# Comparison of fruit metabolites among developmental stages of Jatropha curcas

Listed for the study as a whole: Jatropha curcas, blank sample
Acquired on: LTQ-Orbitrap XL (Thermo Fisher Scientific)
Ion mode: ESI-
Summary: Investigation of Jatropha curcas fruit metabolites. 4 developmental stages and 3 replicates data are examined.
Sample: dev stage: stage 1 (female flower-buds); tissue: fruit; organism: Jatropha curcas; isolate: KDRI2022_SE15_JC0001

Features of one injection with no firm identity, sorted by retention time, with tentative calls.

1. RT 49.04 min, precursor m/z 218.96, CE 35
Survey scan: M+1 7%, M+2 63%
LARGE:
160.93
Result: Ion formula probably C8H5Cl2O3-.

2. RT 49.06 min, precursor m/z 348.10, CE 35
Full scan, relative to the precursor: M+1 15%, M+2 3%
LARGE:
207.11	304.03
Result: Tentatively Ampicillin, CC1(C)SC2C(NC(=O)C(N)c3ccccc3)C(=O)N2C1C(=O)O or a related isomer (C16H19N3O4S, [M-H]-). A better scan would help confirm this.
Ranked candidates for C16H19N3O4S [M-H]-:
  Ampicillin, CC1(C)SC2C(NC(=O)C(N)c3ccccc3)C(=O)N2C1C(=O)O (0.56)
  CC1(C)SC2CN(NC(=O)Cc3ccccc3)C(=O)N2C1C(=O)O (0.06)
  Penicillin T, CC1(C)SC2C(NC(=O)Cc3ccc(N)cc3)C(=O)N2C1C(=O)O (0.06)
  cephradine, CC1=C(C(=O)O)N2C(=O)C(NC(=O)C(N)C3=CCC=CC3)C2SC1 (0.04)
  none of these (0.28)

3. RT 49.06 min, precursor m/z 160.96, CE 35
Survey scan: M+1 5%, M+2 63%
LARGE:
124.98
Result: Ion formula probably C6H3Cl2O-. Possibly formed in the source.

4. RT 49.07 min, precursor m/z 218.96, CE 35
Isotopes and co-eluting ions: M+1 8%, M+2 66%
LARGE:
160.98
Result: Ion formula probably C8H5Cl2O3-. A better scan would help confirm this.

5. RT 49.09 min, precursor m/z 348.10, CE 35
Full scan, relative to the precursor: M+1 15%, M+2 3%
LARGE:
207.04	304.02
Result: Tentatively Ampicillin, CC1(C)SC2C(NC(=O)C(N)c3ccccc3)C(=O)N2C1C(=O)O or a related isomer (C16H19N3O4S, [M-H]-). A better scan would help confirm this.
Ranked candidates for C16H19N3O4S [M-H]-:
  Ampicillin, CC1(C)SC2C(NC(=O)C(N)c3ccccc3)C(=O)N2C1C(=O)O (0.56)
  CC1(C)SC2CN(NC(=O)Cc3ccccc3)C(=O)N2C1C(=O)O (0.06)
  Penicillin T, CC1(C)SC2C(NC(=O)Cc3ccc(N)cc3)C(=O)N2C1C(=O)O (0.06)
  cephradine, CC1=C(C(=O)O)N2C(=O)C(NC(=O)C(N)C3=CCC=CC3)C2SC1 (0.04)
  none of these (0.28)

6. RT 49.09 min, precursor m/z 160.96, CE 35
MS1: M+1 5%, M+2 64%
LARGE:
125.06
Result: Ion formula probably C6H3Cl2O-. Possibly formed in the source.

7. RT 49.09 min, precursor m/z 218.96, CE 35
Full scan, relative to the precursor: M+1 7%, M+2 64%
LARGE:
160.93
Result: Ion formula C8H5Cl2O3-; adduct and structure open. A better scan would help confirm this.

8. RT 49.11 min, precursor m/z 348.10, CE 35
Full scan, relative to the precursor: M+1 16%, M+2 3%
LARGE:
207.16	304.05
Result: Ion formula probably C16H18N3O4S-. A better scan would help confirm this.

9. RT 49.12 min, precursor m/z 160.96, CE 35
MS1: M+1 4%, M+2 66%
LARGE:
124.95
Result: Ion formula probably C6H3Cl2O-. Possibly formed in the source.

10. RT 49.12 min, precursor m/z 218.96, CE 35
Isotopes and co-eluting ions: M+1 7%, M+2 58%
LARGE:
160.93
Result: Ion formula C8H5Cl2O3-; adduct and structure open. A better scan would help confirm this.

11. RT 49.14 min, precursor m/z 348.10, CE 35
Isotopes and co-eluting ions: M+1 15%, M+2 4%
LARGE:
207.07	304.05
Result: Ion formula probably C16H18N3O4S-. A better scan would help confirm this.

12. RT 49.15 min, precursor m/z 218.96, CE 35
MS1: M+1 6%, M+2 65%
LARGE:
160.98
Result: Ion formula probably C8H5Cl2O3-. A better scan would help confirm this.

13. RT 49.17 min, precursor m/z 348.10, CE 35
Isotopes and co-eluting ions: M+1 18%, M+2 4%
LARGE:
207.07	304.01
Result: Ion formula probably C16H18N3O4S-. A better scan would help confirm this.

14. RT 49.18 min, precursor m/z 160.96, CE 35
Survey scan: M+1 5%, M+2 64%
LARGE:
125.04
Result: Ion formula probably C6H3Cl2O-. Possibly formed in the source.

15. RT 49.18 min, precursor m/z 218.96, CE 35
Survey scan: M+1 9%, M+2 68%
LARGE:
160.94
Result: Ion formula C8H5Cl2O3-; adduct and structure open. A better scan would help confirm this.
